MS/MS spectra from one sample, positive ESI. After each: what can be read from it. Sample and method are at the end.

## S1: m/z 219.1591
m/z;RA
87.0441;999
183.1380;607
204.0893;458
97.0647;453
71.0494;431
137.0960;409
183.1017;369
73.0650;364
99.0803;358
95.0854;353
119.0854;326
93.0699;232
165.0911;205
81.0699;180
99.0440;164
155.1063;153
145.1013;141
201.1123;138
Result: Losses from the precursor: 2 H2O to 183.1380. Small ions: 87.0441 C4H7O2+, 73.0650 C4H9O+, 71.0494 C4H7O+. Eluted at 1.8 min.

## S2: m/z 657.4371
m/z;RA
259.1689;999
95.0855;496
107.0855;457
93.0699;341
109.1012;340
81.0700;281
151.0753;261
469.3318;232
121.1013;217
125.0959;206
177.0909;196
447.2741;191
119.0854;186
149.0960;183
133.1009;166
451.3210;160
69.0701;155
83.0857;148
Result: Small ions: 107.0855 C8H11+, 95.0855 C7H11+, 93.0699 C7H9+. Tentative formulas, best first: C39H61O8+, score 0.35. Eluted at 4.2 min.

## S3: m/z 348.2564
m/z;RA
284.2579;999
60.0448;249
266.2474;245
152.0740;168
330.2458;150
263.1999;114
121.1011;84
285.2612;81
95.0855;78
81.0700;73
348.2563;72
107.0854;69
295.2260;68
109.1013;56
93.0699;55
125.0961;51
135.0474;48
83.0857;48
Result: Losses from the precursor: H2O to 330.2458. Likely formula C18H37NO3S ([M+H]+, ion C18H38NO3S+). Eluted at 3.8 min.

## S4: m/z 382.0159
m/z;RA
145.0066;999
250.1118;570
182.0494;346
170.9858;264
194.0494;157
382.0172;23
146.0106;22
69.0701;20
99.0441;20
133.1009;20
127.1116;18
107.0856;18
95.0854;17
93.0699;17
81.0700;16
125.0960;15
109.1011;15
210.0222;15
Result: Likely 5'-Carboxy meloxicam, CN1C(C(=O)Nc2ncc(C(=O)O)s2)=C(O)c2ccccc2S1(=O)=O (C14H11N3O6S2, [M+H]+). Eluted at 3.0 min.
Chance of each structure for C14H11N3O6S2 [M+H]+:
0.79 5'-Carboxy meloxicam, CN1C(C(=O)Nc2ncc(C(=O)O)s2)=C(O)c2ccccc2S1(=O)=O
0.21 not listed

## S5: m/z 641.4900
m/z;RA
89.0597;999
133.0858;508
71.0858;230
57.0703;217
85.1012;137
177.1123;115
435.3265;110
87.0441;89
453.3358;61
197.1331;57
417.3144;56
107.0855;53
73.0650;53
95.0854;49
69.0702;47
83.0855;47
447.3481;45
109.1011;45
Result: Small ions: 133.0858 C6H13O3+, 89.0597 C4H9O2+, 71.0858 C5H11+. Commonly read as 133.0858 (polyethylene glycol unit), 89.0597 (polyethylene glycol unit), though other structures fit. Eluted at 5.1 min.

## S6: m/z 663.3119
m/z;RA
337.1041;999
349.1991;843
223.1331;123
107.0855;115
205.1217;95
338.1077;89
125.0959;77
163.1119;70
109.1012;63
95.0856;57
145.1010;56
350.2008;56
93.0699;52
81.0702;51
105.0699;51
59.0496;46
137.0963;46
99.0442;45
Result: Small ions: 163.1119 C11H15O+, 109.1012 C8H13+, 107.0855 C8H11+. Tentative formulas, best first: C36H48NaO10+, score 0.17. Eluted at 4.0 min.

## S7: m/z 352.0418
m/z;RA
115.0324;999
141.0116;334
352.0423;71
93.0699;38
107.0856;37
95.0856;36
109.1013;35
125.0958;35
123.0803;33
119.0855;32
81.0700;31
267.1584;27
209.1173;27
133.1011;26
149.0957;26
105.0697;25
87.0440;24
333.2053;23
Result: Likely Meloxicam, Cc1cnc(NC(=O)C2=C(O)c3ccccc3S(=O)(=O)N2C)s1 (C14H13N3O4S2, [M+H]+). Class: Benzothiazines. Eluted at 3.4 min.
Chance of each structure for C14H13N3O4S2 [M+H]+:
0.78 Meloxicam, Cc1cnc(NC(=O)C2=C(O)c3ccccc3S(=O)(=O)N2C)s1
0.03 CN1C(C(=O)N=c2sccn2C)=C(O)c2ccccc2S1(=O)=O (in silico)
0.19 not listed

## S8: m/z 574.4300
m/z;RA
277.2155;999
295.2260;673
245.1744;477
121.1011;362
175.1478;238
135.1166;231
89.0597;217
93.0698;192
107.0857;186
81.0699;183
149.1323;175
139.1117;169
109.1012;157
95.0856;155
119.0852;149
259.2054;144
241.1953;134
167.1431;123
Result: Tentative composition C31H60NO8+. This spectrum alone may not be enough to confirm it. Eluted at 5.2 min.

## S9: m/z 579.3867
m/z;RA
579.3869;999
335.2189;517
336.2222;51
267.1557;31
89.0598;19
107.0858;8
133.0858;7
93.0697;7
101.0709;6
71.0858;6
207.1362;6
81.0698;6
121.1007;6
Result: Tentative composition C31H56NaO8+. Eluted at 5.2 min.

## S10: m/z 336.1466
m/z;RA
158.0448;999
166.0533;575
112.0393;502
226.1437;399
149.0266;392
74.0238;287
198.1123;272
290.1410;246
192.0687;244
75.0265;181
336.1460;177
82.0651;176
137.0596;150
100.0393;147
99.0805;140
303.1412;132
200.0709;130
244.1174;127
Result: Losses from the precursor: CH2O2 to 290.1410. Tentative composition C14H26NO6S+. Eluted at 1.6 min.

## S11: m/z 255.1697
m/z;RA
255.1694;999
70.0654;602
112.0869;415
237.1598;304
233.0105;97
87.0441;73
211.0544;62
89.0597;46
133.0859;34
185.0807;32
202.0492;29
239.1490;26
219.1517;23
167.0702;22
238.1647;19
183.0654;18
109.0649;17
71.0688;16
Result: Losses from the precursor: H2O to 237.1598. Tentative composition C13H23N2O3+. This scan alone may not settle the call. Eluted at 1.6 min.

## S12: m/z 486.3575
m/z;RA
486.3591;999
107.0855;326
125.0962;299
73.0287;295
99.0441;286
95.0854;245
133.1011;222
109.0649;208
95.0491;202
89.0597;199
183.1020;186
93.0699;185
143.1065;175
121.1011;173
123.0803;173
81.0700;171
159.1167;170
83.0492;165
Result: Tentative composition C30H48NO4+. Eluted at 3.0 min.

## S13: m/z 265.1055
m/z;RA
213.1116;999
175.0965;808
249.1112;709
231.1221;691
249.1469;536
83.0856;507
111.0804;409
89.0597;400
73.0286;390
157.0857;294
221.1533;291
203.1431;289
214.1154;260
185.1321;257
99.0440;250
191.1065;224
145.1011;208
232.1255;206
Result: Likely formula C12H18O5 ([M+Na]+, ion C12H18NaO5+). Eluted at 2.0 min.

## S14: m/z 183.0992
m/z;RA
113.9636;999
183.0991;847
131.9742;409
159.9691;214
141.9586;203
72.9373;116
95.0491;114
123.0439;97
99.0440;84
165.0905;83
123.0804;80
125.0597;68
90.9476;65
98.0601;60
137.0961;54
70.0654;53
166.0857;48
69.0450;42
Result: Likely inorganic or metal-containing ion. This scan alone may not settle the call. Eluted at 0.7 min.

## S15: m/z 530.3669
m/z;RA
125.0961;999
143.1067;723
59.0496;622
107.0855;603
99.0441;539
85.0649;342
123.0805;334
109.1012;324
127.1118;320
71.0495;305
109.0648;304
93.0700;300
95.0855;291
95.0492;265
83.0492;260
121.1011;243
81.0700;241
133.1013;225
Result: Likely formula C28H48O8 ([M+NH4]+, ion C28H52NO8+). Eluted at 3.5 min.

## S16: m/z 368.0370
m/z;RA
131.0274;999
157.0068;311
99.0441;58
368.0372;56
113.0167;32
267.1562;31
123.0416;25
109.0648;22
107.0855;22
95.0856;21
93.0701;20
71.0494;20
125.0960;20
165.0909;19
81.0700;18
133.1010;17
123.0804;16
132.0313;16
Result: Tentatively 5'-hydroxymethyl-5'-desmethylmeloxicam, CN1C(C(=O)Nc2ncc(CO)s2)=C(O)c2ccccc2S1(=O)=O (C14H13N3O5S2, [M+H]+). Eluted at 2.8 min.
Chance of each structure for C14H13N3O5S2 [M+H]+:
0.68 5'-hydroxymethyl-5'-desmethylmeloxicam, CN1C(C(=O)Nc2ncc(CO)s2)=C(O)c2ccccc2S1(=O)=O
0.04 Cc1cnc(N(O)C(=O)C2=C(O)c3ccccc3S(=O)(=O)N2C)s1
0.28 not listed

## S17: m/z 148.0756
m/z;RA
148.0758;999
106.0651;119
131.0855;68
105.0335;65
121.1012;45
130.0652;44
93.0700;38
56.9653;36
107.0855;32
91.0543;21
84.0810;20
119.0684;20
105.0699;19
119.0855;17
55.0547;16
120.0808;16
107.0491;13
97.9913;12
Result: Losses from the precursor: H2O to 130.0652, CO to 120.0808, C2H2O to 106.0651, HNCO to 105.0699. Likely formula C9H9NO ([M+H]+, ion C9H10NO+). Eluted at 2.2 min.
Chance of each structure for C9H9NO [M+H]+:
0.27 O=C1CCc2ccccc2N1
0.73 not listed

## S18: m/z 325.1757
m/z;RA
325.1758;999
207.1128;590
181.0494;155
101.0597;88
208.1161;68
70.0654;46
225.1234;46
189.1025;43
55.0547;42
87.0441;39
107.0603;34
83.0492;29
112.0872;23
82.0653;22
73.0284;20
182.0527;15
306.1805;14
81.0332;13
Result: Tentative composition C16H25N2O5+. This spectrum alone may not be enough to confirm it. Eluted at 1.5 min.

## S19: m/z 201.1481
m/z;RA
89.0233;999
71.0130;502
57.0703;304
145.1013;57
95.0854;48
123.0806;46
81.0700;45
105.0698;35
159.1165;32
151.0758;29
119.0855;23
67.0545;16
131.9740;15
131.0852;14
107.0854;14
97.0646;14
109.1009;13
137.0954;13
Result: Likely formula C11H20O3 ([M+H]+, ion C11H21O3+). This scan alone may not settle the call. Eluted at 3.6 min.

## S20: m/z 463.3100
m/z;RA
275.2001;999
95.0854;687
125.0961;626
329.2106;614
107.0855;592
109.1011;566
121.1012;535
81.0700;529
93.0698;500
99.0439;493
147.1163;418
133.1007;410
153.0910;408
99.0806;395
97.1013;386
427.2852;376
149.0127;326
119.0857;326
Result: Small ions: 125.0961 C8H13O+, 107.0855 C8H11+, 95.0854 C7H11+. Tentative formulas, best first: C25H43N4O2S+, score 0.12. Eluted at 4.2 min.

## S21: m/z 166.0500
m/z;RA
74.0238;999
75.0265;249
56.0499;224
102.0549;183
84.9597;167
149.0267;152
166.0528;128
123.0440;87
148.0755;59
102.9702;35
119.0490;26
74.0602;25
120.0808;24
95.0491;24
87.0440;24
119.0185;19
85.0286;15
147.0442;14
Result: Tentative composition C8H8NO3+. This spectrum alone may not be enough to confirm it. Eluted at 0.3 min.
Chance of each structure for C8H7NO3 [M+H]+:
0.15 Coixol, COc1ccc2nc(O)oc2c1
0.03 5-methoxy-3H-1,3-benzoxazol-2-one, COc1ccc2oc(=O)[nH]c2c1
0.82 not listed

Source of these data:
Source given for the study: environmental samples
MS platform: Q Exactive
Preparation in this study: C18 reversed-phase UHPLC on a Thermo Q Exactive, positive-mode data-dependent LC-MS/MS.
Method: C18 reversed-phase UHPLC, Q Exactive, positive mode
Project: EMP 500 Metabolomics
Repository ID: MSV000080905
